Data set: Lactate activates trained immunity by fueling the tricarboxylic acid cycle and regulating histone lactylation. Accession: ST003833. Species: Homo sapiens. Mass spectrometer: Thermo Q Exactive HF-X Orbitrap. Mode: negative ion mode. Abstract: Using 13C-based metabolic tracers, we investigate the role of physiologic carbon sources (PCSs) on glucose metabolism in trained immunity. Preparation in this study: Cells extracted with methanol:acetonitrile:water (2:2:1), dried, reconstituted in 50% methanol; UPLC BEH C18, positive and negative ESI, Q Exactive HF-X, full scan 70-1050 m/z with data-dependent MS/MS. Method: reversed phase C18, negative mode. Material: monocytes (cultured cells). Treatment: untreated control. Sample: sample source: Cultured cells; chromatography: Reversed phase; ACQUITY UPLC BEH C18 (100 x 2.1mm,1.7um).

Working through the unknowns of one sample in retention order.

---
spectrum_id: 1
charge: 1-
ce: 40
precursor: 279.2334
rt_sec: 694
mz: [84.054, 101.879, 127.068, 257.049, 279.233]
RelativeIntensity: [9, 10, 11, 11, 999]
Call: Ion formula probably C18H31O2-.

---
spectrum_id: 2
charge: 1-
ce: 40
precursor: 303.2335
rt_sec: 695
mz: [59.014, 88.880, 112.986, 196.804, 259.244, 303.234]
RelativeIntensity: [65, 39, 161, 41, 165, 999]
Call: C20H31O2-; most likely C20H32O2 as [M-H]-. No structure assigned.

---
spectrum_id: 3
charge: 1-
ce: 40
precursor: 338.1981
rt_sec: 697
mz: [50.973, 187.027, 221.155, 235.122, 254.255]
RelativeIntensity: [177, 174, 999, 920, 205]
assignment: [null, null, "C14H21O2-", "C13H17NO3-•", null]
Call: Ion formula probably C18H28NO5-.
